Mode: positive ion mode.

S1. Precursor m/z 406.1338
intense, 25-100%: 203.0518 [C6H12NaO6+] / 226.0672 / 244.0808 [C10H14NO6+] / 406.1333 [C14H25NNaO11+ (precursor)]
moderate, 5-25%: 70.0637 / 83.0120 [C4H3O2+] / 84.0446 [C4H6NO+] / 104.0169 / 113.0596 [C6H9O2+] / 126.0631 / 128.9513 / 134.0566 [C6H9NNaO+] / 138.0524 [C5H9NNaO2+] / 148.1143 / 162.0892 [C8H13NNaO+] / 170.0782 [C6H13NNaO3+] / 179.0950 / 185.0400 / 208.0550 / 245.0628 [C8H14NaO7+] / 298.0892 [C11H17NNaO7+] / 336.1711 / 346.1114 [C12H21NNaO9+ (loss of C2H4O2)] / 388.1212 [C14H23NNaO10+ (loss of H2O)]
faint, 0-5%: 80.0481 / 84.0157 / 87.1005 / 128.0685 [C4H11NNaO2+] / 128.0866 / 166.0525 / 167.0695 [C9H11O3+] / 198.1265 / 218.1286 / 270.0876 / 305.0785 / 342.1562
Assignment: [M+Na]+ of C14H25NO11; a weak lead is Glycan Lacto-N-biose, CC(=O)NC1C(O)OC(CO)C(O)C1OC1OC(CO)C(O)C(O)C1O or something close to it. (p = 0.56). Eluted at 982 s.
Candidates for C14H25NO11 [M+Na]+, with the chance of each: CC(=O)NC1C(CO)OC(O)C(O)C1OC1OC(CO)C(O)C(O)C1O: 15% | Glycan Lacto-N-biose, CC(=O)NC1C(O)OC(CO)C(O)C1OC1OC(CO)C(O)C(O)C1O: 12% | beta-GalNAc-(1->4)-Gal, CC(=O)NC1C(OC2C(CO)OC(O)C(O)C2O)OC(CO)C(O)C1O: 7% | Gal.beta.1-4GlcNAc, CC(=O)NC1C(O)OC(CO)C(OC2OC(CO)C(O)C(O)C2O)C1O: 7% | beta-Galp-(1->6)-GlcNAcp, CC(=O)NC1C(O)OC(COC2OC(CO)C(O)C(O)C2O)C(O)C1O: 5% | other: 54%

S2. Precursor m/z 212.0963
intense, 25-100%: 41.0381 [C3H5+] / 58.0648 [C3H8N+ dimethyliminium]
moderate, 5-25%: 44.0492 [C2H6N+] / 45.0331 [C2H5O+] / 46.0648 [C2H8N+] / 59.0485 [C3H7O+] / 70.0647 [C4H8N+] / 72.0804 [C4H10N+] / 88.0754 [C4H10NO+] / 123.0107 [C3H7O3S+ (loss of C4H11NO)]
faint, 0-5%: 42.0337 [C2H4N+] / 56.0491 / 57.0567 / 59.0730 / 86.0962 / 90.0909
Assignment: [M]+ of C7H18NO4S, probably C[N+](C)(CCO)CCCS(=O)(=O)[O-]. (p = 0.81). Eluted at 970 s.
Candidates for C7H17NO4S [M]+, with the chance of each: C[N+](C)(CCO)CCCS(=O)(=O)[O-]: 81% | other: 19%

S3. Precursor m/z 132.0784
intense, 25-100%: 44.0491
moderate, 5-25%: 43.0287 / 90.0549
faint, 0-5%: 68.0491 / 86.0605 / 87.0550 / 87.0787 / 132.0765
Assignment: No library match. Formula: undetermined. Fragments with one fitting formula: 90.0549 C3H8NO2+, 44.0491 C2H6N+. Eluted at 993 s.

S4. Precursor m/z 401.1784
intense, 25-100%: 204.0864 [C8H14NO5+] / 222.0970 [C8H16NO6+]
moderate, 5-25%: 186.0756 [C8H12NO4+] / 366.1389 [C14H24NO10+ (loss of H2O + NH3)] / 384.1503 [C14H26NO11+ (loss of NH3)]
faint, 0-5%: 126.0537 / 138.0556
Assignment: [M+NH4]+ of C14H25NO11; a weak lead is Glycan Lacto-N-biose, CC(=O)NC1C(O)OC(CO)C(O)C1OC1OC(CO)C(O)C(O)C1O or something close to it. (p = 0.64). Eluted at 964 s.
Candidates for C14H25NO11 [M+NH4]+, with the chance of each: Glycan Lacto-N-biose, CC(=O)NC1C(O)OC(CO)C(O)C1OC1OC(CO)C(O)C(O)C1O: 48% | PNALA, CC(=O)NC(C=O)C(O)C(OC1OC(CO)C(O)C(O)C1O)C(O)CO: 13% | Gal.beta.1-4GlcNAc, CC(=O)NC1C(O)OC(CO)C(OC2OC(CO)C(O)C(O)C2O)C1O: 6% | CC(=O)NC(C=O)C(OC1OC(CO)C(O)C(O)C1O)C(O)C(O)CO: 5% | CC(=O)NC1C(CO)OC(O)C(O)C1OC1OC(CO)C(O)C(O)C1O: 3% | other: 25%

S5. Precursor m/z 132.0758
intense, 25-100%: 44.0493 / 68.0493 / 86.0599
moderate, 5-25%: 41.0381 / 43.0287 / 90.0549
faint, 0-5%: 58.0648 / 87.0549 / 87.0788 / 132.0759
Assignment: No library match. Formula: undetermined. Fragments with one fitting formula: 90.0549 C3H8NO2+, 86.0599 C4H8NO+, 44.0493 C2H6N+. Eluted at 983 s.

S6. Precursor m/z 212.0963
intense, 25-100%: 72.0805 [C4H10N+] / 90.0912 [C4H12NO+] / 123.0108 [C3H7O3S+ (loss of C4H11NO)] / 212.0954 [C7H18NO4S+ (precursor)]
moderate, 5-25%: 41.0381 [C3H5+] / 46.0647 [C2H8N+] / 58.0647 [C3H8N+] / 59.0488 [C3H7O+] / 168.0690 [C5H14NO3S+ (loss of C2H4O)]
faint, 0-5%: 44.0493 / 45.0330 [C2H5O+] / 86.0961 / 88.0754 [C4H10NO+] / 89.0832 / 130.1232 / 166.0532 [C5H12NO3S+ (loss of C2H6O)]
Assignment: Composition C7H18NO4S+; not identified further. (p = 1.00). Eluted at 973 s.
Candidates for C7H17NO4S [M+H]+, with the chance of each: C[N+](C)(CCO)CCCS(=O)(=O)[O-]: 30% | other: 70%

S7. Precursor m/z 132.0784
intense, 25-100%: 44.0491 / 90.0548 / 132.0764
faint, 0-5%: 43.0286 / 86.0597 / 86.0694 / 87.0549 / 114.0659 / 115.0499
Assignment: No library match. Formula: undetermined. Fragments with one fitting formula: 90.0548 C3H8NO2+, 44.0491 C2H6N+. Eluted at 993 s.

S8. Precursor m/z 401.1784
intense, 25-100%: 186.0761 [C8H12NO4+] / 204.0868 [C8H14NO5+]
moderate, 5-25%: 126.0545 [C6H8NO2+] / 138.0547 [C7H8NO2+] / 144.0656 [C6H10NO3+] / 168.0656 [C8H10NO3+] / 222.0972 [C8H16NO6+]
faint, 0-5%: 60.0443 / 366.1400
Assignment: Likely Glycan Lacto-N-biose, CC(=O)NC1C(O)OC(CO)C(O)C1OC1OC(CO)C(O)C(O)C1O or a close isomer (C14H25NO11, [M+NH4]+). (p = 0.88). Eluted at 961 s.
Candidates for C14H25NO11 [M+NH4]+, with the chance of each: Glycan Lacto-N-biose, CC(=O)NC1C(O)OC(CO)C(O)C1OC1OC(CO)C(O)C(O)C1O: 48% | Gal.beta.1-4GlcNAc, CC(=O)NC1C(O)OC(CO)C(OC2OC(CO)C(O)C(O)C2O)C1O: 7% | CC(=O)NC(C=O)C(OC1OC(CO)C(O)C(O)C1O)C(O)C(O)CO: 7% | CC(=O)NC1C(O)C(CO)OC(OC2(CO)OC(CO)C(O)C2O)C1O: 5% | beta-GalNAc-(1->4)-Gal, CC(=O)NC1C(OC2C(CO)OC(O)C(O)C2O)OC(CO)C(O)C1O: 5% | other: 28%

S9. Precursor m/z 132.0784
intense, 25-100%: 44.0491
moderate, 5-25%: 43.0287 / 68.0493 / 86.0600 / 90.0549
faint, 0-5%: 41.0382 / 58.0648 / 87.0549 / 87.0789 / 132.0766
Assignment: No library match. Formula: undetermined. Fragments with one fitting formula: 90.0549 C3H8NO2+, 86.0600 C4H8NO+, 68.0493 C4H6N+, 44.0491 C2H6N+. Eluted at 987 s.

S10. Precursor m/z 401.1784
intense, 25-100%: 60.0442 [C2H6NO+] / 84.0441 [C4H6NO+] / 96.0437 [C5H6NO+] / 98.0596 [C5H8NO+] / 126.0548 [C6H8NO2+] / 138.0548 [C7H8NO2+] / 144.0655 [C6H10NO3+]
moderate, 5-25%: 61.0285 [C2H5O2+] / 72.0438 [C3H6NO+] / 97.0284 [C5H5O2+] / 108.0441 [C6H6NO+] / 109.0281 [C6H5O2+] / 127.0380 [C6H7O3+] / 168.0656 [C8H10NO3+] / 186.0761 [C8H12NO4+] / 204.0868 [C8H14NO5+]
faint, 0-5%: 43.0171 / 45.0331 / 53.0393 / 55.0169 / 68.0478 / 69.0330 / 70.0653 [C4H8N+] / 73.0277 / 80.0495 / 81.0334 / 85.0277 [C4H5O2+] / 91.0391 / 97.0506 / 99.0431 / 114.0542 / 116.0684 / 126.0974 / 144.1104 / 150.0540 / 193.1332
Assignment: Likely Glycan Lacto-N-biose, CC(=O)NC1C(O)OC(CO)C(O)C1OC1OC(CO)C(O)C(O)C1O or a close isomer (C14H25NO11, [M+NH4]+). (p = 0.80). Eluted at 965 s.
Candidates for C14H25NO11 [M+NH4]+, with the chance of each: Glycan Lacto-N-biose, CC(=O)NC1C(O)OC(CO)C(O)C1OC1OC(CO)C(O)C(O)C1O: 34% | CC(=O)NC1C(O)C(CO)OC(OC2C(CO)OC(O)C(O)C2O)C1O: 7% | CC(=O)NC(C=O)C(OC1OC(CO)C(O)C(O)C1O)C(O)C(O)CO: 7% | CC(=O)NC1C(O)C(CO)OC(OC2(CO)OC(CO)C(O)C2O)C1O: 4% | GlcNAcbeta1-3Galbeta, CC(=O)NC1C(OC2C(O)C(O)OC(CO)C2O)OC(CO)C(O)C1O: 4% | other: 44%

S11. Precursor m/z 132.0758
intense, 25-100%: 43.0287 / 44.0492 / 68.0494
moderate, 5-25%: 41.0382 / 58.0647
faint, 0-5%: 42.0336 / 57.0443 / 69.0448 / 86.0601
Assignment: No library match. Formula: undetermined. Fragments with one fitting formula: 58.0647 C3H8N+, 44.0492 C2H6N+. Eluted at 984 s.

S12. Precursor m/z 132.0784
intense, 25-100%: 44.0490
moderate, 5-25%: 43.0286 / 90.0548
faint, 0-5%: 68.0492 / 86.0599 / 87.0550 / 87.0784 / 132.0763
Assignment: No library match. Formula: undetermined. Fragments with one fitting formula: 90.0548 C3H8NO2+, 44.0490 C2H6N+. Eluted at 990 s.

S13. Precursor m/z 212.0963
intense, 25-100%: 41.0382 [C3H5+] / 58.0649 [C3H8N+ dimethyliminium]
moderate, 5-25%: 44.0491 [C2H6N+] / 45.0330 [C2H5O+] / 46.0646 [C2H8N+] / 59.0486 [C3H7O+] / 72.0804 [C4H10N+] / 88.0757 [C4H10NO+]
faint, 0-5%: 42.0336 [C2H4N+] / 56.0490 / 57.0572 / 70.0644 [C4H8N+] / 86.0957 / 123.0111 [C3H7O3S+ (loss of C4H11NO)]
Assignment: [M]+ of C7H18NO4S, probably C[N+](C)(CCO)CCCS(=O)(=O)[O-]. Class: Organic sulfonic acids and derivatives. (p = 0.81). Eluted at 974 s.
Candidates for C7H17NO4S [M]+, with the chance of each: C[N+](C)(CCO)CCCS(=O)(=O)[O-]: 81% | other: 19%

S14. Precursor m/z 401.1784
intense, 25-100%: 60.0440 [C2H6NO+] / 84.0443 [C4H6NO+] / 96.0441 [C5H6NO+] / 98.0594 [C5H8NO+] / 126.0546 [C6H8NO2+] / 138.0545 [C7H8NO2+] / 144.0654 [C6H10NO3+]
moderate, 5-25%: 61.0273 / 73.0282 [C3H5O2+] / 80.0497 [C5H6N+] / 85.0271 / 97.0284 [C5H5O2+] / 99.0439 [C5H7O2+] / 108.0437 [C6H6NO+] / 127.0381 [C6H7O3+] / 168.0653 [C8H10NO3+] / 186.0761 [C8H12NO4+] / 204.0866 [C8H14NO5+]
faint, 0-5%: 43.0174 [C2H3O+] / 44.0492 / 55.0539 / 68.0484 / 69.0324 / 70.0659 / 72.0444 / 81.0335 [C5H5O+] / 83.0484 / 85.0458 / 91.0369 / 109.0269 / 110.0711 / 114.0547 / 116.0711 / 140.0693 / 144.1294 / 150.0548
Assignment: Likely Glycan Lacto-N-biose, CC(=O)NC1C(O)OC(CO)C(O)C1OC1OC(CO)C(O)C(O)C1O or a close isomer (C14H25NO11, [M+NH4]+). (p = 0.80). Eluted at 962 s.
Candidates for C14H25NO11 [M+NH4]+, with the chance of each: Glycan Lacto-N-biose, CC(=O)NC1C(O)OC(CO)C(O)C1OC1OC(CO)C(O)C(O)C1O: 34% | CC(=O)NC1C(O)C(CO)OC(OC2C(CO)OC(O)C(O)C2O)C1O: 7% | CC(=O)NC(C=O)C(OC1OC(CO)C(O)C(O)C1O)C(O)C(O)CO: 7% | CC(=O)NC1C(O)C(CO)OC(OC2(CO)OC(CO)C(O)C2O)C1O: 4% | GlcNAcbeta1-3Galbeta, CC(=O)NC1C(OC2C(O)C(O)OC(CO)C2O)OC(CO)C(O)C1O: 4% | other: 44%

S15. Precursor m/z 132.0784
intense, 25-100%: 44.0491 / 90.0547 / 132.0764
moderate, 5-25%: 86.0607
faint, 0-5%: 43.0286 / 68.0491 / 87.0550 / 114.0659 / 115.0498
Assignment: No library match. Formula: undetermined. Fragments with one fitting formula: 90.0547 C3H8NO2+, 44.0491 C2H6N+. Eluted at 990 s.

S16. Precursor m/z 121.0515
intense, 25-100%: 94.0396 [C4H4N3+ (loss of HCN)] / 121.0507 [C5H5N4+ (precursor)]
moderate, 5-25%: 67.0287 [C3H3N2+ (loss of C2H2N2)]
faint, 0-5%: 43.0286 / 52.0176 [C3H2N+ (loss of C2H3N3)]
Assignment: [M+H]+ of C5H4N4, probably Purine, c1ncc2nc[nH]c2n1. (p = 0.86). Eluted at 966 s.
Candidates for C5H4N4 [M+H]+, with the chance of each: Purine, c1ncc2nc[nH]c2n1: 86% | other: 14%

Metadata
Source: Mus musculus
MS platform: Agilent 6545 series quadrupole
Sample metadata: strain: C57BL/6; time: day 6; material: feces; mouse group: B
Dataset: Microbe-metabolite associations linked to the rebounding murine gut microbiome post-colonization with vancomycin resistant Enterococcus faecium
